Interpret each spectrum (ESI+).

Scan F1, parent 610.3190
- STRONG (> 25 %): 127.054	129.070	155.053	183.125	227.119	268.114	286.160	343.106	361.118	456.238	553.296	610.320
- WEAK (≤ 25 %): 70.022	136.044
Small ions: 127.054 C10H7+. Observed at 101 s.

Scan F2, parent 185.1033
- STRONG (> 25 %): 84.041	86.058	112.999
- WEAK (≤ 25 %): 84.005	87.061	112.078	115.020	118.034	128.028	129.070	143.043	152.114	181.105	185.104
No annotation. Observed at 106 s.

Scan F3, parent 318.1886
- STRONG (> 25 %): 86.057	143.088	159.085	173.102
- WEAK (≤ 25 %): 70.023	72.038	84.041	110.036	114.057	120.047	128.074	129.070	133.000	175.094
Unassigned. Observed at 106 s.

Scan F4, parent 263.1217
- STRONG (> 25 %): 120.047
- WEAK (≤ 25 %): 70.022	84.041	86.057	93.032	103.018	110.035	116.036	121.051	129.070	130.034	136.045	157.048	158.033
Candidate ion formulas, none certain: C14H19N2OS+ (38% of fragment height). Observed at 107 s.

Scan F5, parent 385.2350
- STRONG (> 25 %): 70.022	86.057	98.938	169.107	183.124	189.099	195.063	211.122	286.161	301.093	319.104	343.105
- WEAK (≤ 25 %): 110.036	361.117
Unknown. Observed at 108 s.

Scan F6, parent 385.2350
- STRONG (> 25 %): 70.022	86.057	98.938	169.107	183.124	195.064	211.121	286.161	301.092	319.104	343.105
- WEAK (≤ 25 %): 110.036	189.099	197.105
Unknown. Observed at 109 s.

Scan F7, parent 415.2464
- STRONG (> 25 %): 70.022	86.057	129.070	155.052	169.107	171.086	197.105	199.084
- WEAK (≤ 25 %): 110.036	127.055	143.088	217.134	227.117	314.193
Small ions: 127.055 C10H7+. Observed at 110 s.

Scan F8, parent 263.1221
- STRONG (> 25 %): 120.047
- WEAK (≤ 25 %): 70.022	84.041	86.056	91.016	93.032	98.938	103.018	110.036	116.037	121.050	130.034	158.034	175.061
Candidate ion formulas, none certain: C14H19N2OS+ (47% of fragment height). Observed at 110 s.

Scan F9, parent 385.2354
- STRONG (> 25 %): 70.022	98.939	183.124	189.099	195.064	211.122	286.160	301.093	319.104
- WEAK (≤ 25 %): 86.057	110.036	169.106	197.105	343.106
No confident match or formula. Observed at 111 s.

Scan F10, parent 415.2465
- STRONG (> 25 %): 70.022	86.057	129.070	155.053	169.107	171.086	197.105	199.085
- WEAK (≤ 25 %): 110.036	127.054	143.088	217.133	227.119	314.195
Small ions: 127.054 C10H7+. Observed at 111 s.

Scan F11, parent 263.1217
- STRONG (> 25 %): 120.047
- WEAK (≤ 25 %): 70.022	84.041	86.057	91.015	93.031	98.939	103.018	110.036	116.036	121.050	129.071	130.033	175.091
Candidate ion formulas, none certain: C14H19N2OS+ (38% of fragment height). Observed at 111 s.

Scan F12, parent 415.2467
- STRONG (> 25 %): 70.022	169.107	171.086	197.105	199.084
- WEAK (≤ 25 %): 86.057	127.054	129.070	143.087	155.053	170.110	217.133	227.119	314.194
Small ions: 127.054 C10H7+. Observed at 113 s.

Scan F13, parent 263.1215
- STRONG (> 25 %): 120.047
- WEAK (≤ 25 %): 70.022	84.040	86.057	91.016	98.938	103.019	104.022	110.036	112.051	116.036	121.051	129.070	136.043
Candidate ion formulas, none certain: C14H19N2OS+ (43% of fragment height). Observed at 113 s.

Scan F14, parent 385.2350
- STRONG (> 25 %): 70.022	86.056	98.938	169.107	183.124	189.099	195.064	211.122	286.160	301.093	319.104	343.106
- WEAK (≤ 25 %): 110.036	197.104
Not annotated. Observed at 114 s.

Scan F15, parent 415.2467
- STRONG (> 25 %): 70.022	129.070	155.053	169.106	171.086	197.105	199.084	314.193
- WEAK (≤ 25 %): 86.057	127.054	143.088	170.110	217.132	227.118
Small ions: 127.054 C10H7+. Observed at 114 s.

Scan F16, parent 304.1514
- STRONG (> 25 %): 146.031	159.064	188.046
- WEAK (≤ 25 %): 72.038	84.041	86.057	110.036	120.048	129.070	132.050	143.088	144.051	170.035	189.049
Unknown. Observed at 116 s.

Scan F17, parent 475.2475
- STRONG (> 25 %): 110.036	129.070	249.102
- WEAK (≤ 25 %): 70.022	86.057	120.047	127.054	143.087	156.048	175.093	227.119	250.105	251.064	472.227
Small ions: 127.054 C10H7+. Observed at 116 s.

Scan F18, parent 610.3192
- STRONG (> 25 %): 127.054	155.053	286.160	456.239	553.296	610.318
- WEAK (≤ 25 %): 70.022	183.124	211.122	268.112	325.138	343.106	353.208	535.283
Small ions: 127.054 C10H7+. Observed at 117 s.

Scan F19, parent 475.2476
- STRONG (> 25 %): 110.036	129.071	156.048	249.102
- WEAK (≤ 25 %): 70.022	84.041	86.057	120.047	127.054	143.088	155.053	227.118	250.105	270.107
Small ions: 127.054 C10H7+. Observed at 118 s.

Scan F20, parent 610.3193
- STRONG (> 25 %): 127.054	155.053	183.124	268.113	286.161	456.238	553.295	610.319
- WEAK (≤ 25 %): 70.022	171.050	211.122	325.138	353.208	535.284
Small ions: 127.054 C10H7+. Observed at 119 s.

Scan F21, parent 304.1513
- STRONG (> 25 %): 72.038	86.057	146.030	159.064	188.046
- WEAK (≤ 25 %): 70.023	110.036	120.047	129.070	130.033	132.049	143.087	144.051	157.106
No annotation. Observed at 119 s.

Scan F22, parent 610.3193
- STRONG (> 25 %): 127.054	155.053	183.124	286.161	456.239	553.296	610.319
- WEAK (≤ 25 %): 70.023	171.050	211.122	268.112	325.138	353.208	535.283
Small ions: 127.054 C10H7+. Observed at 120 s.

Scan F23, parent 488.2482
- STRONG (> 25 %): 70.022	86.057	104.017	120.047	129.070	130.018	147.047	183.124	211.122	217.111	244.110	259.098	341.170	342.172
Unassigned. Observed at 121 s.

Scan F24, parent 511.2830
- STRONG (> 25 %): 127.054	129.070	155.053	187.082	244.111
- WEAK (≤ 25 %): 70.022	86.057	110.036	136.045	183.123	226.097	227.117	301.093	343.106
Small ions: 127.054 C10H7+. Observed at 121 s.

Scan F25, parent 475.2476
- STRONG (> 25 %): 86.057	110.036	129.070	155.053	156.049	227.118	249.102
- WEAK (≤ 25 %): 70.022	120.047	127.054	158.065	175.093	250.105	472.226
Small ions: 127.054 C10H7+. Observed at 121 s.

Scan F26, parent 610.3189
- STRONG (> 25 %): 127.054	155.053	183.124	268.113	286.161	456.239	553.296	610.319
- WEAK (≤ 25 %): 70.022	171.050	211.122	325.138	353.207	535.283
Small ions: 127.054 C10H7+. Observed at 122 s.

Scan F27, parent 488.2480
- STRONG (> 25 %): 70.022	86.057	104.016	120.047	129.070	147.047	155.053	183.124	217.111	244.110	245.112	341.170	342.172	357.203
No confident match or formula. Observed at 122 s.

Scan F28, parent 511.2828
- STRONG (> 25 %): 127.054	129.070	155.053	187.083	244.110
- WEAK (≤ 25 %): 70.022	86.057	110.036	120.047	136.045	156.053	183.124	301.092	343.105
Small ions: 127.054 C10H7+. Observed at 123 s.

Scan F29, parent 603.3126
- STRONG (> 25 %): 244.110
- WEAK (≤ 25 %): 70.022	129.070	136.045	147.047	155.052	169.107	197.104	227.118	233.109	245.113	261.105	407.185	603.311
Not annotated. Observed at 123 s.

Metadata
Species: Paenibacillus
Acquired on: impact HD
Material: bacterial culture extract
Time: 96 h
Medium: Nutrient Broth
Treatment: coffee extract
Data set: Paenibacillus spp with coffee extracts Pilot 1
